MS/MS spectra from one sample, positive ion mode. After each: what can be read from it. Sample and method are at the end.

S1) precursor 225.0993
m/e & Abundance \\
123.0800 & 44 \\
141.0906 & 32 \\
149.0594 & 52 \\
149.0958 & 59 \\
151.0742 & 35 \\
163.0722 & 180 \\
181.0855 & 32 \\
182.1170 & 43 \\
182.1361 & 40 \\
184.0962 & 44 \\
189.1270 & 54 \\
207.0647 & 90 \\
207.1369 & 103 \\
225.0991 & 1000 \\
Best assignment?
Small ions: 149.0958 C10H13O+, 123.0800 C8H11O+. Retention time: 209 s.

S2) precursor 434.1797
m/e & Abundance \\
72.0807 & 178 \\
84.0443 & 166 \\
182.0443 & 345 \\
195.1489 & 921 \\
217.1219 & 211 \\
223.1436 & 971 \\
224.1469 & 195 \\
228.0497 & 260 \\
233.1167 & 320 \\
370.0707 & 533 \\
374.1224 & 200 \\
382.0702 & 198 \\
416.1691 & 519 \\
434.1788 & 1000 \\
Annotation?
Precursor loses H2O to 416.1691. Ion C22H28NO8+, likely [M+H]+ of C22H27NO8; structure open. Retention time: 211 s.

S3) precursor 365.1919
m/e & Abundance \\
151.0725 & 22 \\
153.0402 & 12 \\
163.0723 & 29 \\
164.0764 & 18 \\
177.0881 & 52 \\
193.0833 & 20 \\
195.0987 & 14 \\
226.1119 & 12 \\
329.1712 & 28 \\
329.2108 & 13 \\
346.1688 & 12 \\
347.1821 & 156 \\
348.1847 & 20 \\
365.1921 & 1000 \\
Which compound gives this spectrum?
Precursor loses H2O to 347.1821, 2 H2O to 329.1712. Best ion formula, uncertain: C18H30NaO6+. Estimated probability 0.81. Retention time: 211 s.

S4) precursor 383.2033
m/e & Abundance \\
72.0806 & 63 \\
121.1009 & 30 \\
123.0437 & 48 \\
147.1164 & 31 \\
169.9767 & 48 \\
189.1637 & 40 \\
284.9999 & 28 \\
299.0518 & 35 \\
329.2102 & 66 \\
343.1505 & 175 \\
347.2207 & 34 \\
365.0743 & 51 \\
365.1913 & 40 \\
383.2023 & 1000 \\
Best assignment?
Best ion formula, uncertain: C18H32NaO7+. Another ion of the same compound would help confirm this. Retention time: 212 s.

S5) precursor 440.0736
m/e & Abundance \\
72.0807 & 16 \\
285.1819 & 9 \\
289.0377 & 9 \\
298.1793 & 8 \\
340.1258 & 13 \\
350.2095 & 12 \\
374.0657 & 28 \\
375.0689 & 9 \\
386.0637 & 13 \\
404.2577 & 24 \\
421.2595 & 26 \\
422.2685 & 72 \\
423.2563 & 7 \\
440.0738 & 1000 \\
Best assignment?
Small ions: 72.0807 C4H10N+. Retention time: 214 s.

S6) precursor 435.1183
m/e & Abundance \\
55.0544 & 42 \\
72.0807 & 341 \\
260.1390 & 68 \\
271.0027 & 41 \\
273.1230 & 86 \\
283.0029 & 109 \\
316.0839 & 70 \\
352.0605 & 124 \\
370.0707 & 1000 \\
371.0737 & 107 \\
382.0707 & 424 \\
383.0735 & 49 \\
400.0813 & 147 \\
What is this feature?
Precursor loses H2O + NH3 to 400.0813. Small ions: 72.0807 C4H10N+. Retention time: 214 s.

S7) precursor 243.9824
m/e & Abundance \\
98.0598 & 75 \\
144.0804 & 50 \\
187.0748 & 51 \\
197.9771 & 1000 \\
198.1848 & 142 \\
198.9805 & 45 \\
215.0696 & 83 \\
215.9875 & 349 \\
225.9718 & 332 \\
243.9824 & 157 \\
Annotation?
Precursor loses H2O to 225.9718, CO to 215.9875, CH2O2 to 197.9771. Assigned ions: 225.9718 C9H5ClNO2S+, 215.9875 C8H7ClNO2S+, 197.9771 C8H5ClNOS+. Best ion formula, uncertain: C9H7ClNO3S+. Estimated probability 0.53. Retention time: 215 s.
Possible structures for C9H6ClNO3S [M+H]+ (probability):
  0.44 benazolin, O=C(O)Cn1c(=O)sc2cccc(Cl)c21
  0.56 none of these

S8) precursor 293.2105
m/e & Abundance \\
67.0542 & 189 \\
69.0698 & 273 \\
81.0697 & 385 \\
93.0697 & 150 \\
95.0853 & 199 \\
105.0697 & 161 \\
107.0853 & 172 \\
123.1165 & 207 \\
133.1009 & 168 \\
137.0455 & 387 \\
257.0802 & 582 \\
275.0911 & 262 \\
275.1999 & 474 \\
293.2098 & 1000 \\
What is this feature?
Precursor loses H2O to 275.1999. Peaks explained: 275.1999 C18H27O2+, 81.0697 C6H9+, 69.0698 C5H9+. Composition C18H29O3+; not identified further. Estimated probability 0.99. Retention time: 216 s.
Possible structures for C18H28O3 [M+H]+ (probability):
  0.06 FA 18:4+1O, CCC=CCC1C(=O)C=CC1CCCCCCCC(=O)O
  0.04 12,13(S)-EOTrE, CCC=CCC1OC1=CC=CCCCCCCCC(=O)O
  0.90 none of these

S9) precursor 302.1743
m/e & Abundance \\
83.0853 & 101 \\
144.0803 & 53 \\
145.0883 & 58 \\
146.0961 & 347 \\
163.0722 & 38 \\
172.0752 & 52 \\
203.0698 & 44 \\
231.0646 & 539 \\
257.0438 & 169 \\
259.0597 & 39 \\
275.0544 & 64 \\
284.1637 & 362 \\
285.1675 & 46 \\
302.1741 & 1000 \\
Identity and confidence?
Precursor loses H2O to 284.1637. Ion C18H24NO3+, likely [M+H]+ of C18H23NO3; structure open. Estimated probability 0.76. Retention time: 218 s.

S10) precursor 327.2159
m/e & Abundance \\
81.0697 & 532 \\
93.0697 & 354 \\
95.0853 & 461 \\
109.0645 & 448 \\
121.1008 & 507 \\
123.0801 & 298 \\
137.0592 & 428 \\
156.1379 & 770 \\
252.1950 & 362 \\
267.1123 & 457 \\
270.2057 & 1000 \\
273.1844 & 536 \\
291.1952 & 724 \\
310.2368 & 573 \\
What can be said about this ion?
Precursor loses 2 H2O to 291.1952, 3 H2O to 273.1844. Small ions: 156.1379 C9H18NO+, 95.0853 C7H11+, 81.0697 C6H9+. Retention time: 221 s.

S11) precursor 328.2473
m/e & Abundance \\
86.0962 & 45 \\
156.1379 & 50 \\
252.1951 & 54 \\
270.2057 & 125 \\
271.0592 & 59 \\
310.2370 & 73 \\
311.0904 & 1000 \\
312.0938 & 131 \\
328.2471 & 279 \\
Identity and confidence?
Fragments: 310.2370 C18H32NO3+, 270.2057 C15H28NO3+, 252.1951 C15H26NO2+, 156.1379 C9H18NO+, 86.0962 C5H12N+. Best ion formula, uncertain: C18H34NO4+. Much of the strong signal is not assigned to this ion. Retention time: 222 s.

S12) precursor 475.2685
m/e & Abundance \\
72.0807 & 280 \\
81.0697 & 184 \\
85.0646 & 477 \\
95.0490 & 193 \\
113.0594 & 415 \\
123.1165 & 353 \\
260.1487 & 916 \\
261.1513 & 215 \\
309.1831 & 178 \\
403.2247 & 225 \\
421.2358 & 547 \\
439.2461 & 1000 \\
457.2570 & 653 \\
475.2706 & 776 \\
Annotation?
Small ions: 123.1165 C9H15+, 113.0594 C6H9O2+, 85.0646 C5H9O+. Retention time: 224 s.

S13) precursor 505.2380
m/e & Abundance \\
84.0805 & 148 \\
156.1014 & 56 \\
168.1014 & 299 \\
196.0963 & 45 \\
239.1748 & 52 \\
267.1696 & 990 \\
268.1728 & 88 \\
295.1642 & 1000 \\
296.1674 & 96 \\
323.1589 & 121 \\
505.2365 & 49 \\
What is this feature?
Small ions: 156.1014 C8H14NO2+, 84.0805 C5H10N+. Retention time: 226 s.

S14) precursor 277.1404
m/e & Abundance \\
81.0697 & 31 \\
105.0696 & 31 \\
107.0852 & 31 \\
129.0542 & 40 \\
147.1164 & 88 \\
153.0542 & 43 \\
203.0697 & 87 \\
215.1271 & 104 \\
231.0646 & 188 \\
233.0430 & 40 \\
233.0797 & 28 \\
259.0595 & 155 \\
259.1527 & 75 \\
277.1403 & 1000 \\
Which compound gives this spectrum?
Composition C14H22NaO4+; not identified further. Another ion of the same compound would help confirm this. Retention time: 226 s.

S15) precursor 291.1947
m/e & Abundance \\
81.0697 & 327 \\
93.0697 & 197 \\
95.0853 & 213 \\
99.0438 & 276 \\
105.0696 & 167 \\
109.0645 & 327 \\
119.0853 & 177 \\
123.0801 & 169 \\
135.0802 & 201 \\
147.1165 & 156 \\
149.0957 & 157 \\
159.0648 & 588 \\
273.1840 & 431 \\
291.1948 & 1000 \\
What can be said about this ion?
Precursor loses H2O to 273.1840. Main product ions: 273.1840 C18H25O2+, 135.0802 C9H11O+, 109.0645 C7H9O+, 99.0438 C5H7O2+, 95.0853 C7H11+, 81.0697 C6H9+. Composition C18H27O3+; not identified further. Estimated probability 1.00. Retention time: 226 s.

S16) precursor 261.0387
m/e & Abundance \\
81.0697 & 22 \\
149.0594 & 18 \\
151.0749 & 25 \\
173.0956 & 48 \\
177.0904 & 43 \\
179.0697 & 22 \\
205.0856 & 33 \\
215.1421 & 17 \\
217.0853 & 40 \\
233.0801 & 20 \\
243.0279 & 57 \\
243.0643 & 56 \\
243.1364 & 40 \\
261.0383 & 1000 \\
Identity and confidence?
Probably not a sample metabolite as such: calcium adduct ion, CaC7H13N2O6+. Estimated probability 0.57. Retention time: 234 s.

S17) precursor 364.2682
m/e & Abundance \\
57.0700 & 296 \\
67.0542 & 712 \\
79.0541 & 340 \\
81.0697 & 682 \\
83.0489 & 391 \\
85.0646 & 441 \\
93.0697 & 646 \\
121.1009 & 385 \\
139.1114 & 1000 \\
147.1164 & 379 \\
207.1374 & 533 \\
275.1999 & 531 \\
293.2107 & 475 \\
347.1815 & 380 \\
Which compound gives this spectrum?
Fragments: 293.2107 C18H29O3+, 275.1999 C18H27O2+, 139.1114 C9H15O+, 93.0697 C7H9+, 81.0697 C6H9+, 67.0542 C5H7+. Tentatively the lipid FA 18:1;O4 (C18H34O6, [M+NH4]+). Estimated probability 0.69. Retention time: 239 s.

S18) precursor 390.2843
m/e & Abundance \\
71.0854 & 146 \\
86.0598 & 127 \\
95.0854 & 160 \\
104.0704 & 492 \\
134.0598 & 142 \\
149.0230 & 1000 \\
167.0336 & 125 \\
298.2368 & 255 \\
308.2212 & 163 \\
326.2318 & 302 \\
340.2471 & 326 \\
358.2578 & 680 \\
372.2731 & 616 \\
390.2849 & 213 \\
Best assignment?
Precursor loses H2O to 372.2731, CH4O to 358.2578. Fragments: 372.2731 C20H38NO5+, 358.2578 C19H36NO5+, 149.0230 C8H5O3+. Best ion formula, uncertain: C20H40NO6+. Estimated probability 0.81. Retention time: 241 s.

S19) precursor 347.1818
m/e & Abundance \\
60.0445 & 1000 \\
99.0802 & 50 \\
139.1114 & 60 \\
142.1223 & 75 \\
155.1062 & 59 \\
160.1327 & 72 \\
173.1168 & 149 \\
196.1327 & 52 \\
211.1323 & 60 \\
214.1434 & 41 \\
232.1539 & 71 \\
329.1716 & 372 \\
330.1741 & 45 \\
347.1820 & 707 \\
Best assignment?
Precursor loses H2O to 329.1716. Composition C18H28NaO5+; not identified further. A better scan would help confirm this. Retention time: 241 s.

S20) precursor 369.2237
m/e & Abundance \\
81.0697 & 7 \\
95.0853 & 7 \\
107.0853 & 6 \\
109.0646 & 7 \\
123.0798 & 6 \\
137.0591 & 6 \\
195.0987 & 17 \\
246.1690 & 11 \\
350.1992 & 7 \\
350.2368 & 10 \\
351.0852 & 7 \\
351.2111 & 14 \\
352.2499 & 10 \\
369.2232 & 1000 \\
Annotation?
Best ion formula, uncertain: C18H34NaO6+. Another ion of the same compound would help confirm this. Retention time: 243 s.

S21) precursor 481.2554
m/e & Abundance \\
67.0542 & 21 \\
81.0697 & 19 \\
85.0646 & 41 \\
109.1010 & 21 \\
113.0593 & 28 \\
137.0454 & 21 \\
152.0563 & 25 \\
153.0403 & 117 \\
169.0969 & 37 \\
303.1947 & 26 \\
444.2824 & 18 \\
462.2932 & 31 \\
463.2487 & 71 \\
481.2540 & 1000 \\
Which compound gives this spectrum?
Best ion formula, uncertain: C27H38NaO6+. Another ion of the same compound would help confirm this. Retention time: 243 s.

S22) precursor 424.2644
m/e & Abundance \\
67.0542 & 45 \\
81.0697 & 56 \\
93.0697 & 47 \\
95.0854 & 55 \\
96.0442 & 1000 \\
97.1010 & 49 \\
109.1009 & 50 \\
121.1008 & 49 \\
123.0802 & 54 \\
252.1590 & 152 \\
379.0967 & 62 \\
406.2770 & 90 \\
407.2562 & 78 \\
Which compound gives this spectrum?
Small ions: 96.0442 C5H6NO+, 95.0854 C7H11+, 81.0697 C6H9+. Retention time: 248 s.

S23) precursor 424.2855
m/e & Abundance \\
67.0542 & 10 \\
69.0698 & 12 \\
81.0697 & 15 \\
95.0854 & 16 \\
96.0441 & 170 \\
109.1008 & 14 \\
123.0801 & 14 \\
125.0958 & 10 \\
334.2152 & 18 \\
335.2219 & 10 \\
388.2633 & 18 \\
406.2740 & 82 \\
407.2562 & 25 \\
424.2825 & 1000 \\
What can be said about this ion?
Precursor loses H2O to 406.2740. Small ions: 96.0441 C5H6NO+, 95.0854 C7H11+, 81.0697 C6H9+. Retention time: 252 s.

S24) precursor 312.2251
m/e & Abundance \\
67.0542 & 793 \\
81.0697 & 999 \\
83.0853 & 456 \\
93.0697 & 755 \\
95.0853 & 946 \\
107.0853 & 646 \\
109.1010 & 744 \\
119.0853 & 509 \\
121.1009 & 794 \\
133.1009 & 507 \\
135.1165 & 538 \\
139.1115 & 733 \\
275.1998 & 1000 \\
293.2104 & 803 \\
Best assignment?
Best ion formula, uncertain: C18H31O4+. What was isolated is the M+1 isotope of that ion. Estimated probability 0.72. Retention time: 255 s.

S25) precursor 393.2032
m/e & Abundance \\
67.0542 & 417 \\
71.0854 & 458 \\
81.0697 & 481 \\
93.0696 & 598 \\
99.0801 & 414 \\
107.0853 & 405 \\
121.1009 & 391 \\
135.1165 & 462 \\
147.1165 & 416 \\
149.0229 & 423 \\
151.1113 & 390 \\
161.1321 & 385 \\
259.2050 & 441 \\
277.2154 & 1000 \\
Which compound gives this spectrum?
Small ions: 135.1165 C10H15+, 93.0696 C7H9+, 81.0697 C6H9+. Retention time: 255 s.

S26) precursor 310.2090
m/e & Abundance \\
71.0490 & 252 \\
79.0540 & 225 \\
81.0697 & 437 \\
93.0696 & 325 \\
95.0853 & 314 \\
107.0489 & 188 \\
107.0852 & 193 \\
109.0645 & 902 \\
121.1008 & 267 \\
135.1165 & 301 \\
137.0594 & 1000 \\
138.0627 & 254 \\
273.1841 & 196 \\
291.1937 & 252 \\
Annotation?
Small ions: 109.0645 C7H9O+, 93.0696 C7H9+, 81.0697 C6H9+. Ranked ion formulas (unconfirmed): C14H29N3NaO3+ (82% of fragment height). Retention time: 255 s.

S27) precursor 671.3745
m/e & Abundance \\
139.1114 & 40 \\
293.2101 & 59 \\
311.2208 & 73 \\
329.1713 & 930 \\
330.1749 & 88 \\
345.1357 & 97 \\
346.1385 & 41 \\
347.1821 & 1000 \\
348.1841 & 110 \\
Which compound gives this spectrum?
Best ion formula, uncertain: C36H56NaO10+. Estimated probability 0.90. Retention time: 257 s.

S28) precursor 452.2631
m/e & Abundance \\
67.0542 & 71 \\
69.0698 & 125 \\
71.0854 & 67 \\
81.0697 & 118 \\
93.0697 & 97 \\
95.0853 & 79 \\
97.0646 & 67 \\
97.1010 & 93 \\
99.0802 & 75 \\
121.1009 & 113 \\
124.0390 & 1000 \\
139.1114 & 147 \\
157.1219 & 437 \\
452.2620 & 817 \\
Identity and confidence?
Ranked ion formulas (unconfirmed): C24H38NO7+ (96% of fragment height). Assuming C24H38NO7+: main product ions: 157.1219 C9H17O2+, 139.1114 C9H15O+, 69.0698 C5H9+. Retention time: 258 s.

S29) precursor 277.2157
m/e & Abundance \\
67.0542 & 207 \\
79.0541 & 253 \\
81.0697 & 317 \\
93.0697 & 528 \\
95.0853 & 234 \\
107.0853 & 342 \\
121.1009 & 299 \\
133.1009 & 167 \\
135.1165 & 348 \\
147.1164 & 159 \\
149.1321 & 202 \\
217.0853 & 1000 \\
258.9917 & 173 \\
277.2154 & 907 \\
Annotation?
Main product ions: 135.1165 C10H15+, 107.0853 C8H11+, 95.0853 C7H11+, 93.0697 C7H9+, 81.0697 C6H9+, 79.0541 C6H7+. Composition C18H29O2+; not identified further. Likely class: Fatty Acyls. Estimated probability 1.00. Retention time: 258 s.

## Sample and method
Organism or sample type: Alternaria
Acquired on: Q Exactive
Study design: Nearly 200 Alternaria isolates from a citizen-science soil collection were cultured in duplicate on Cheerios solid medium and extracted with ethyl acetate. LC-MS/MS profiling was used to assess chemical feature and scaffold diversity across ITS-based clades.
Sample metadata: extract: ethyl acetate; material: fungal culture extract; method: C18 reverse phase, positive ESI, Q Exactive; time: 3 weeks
Project: Chemical and Genetic Fungal Diversity
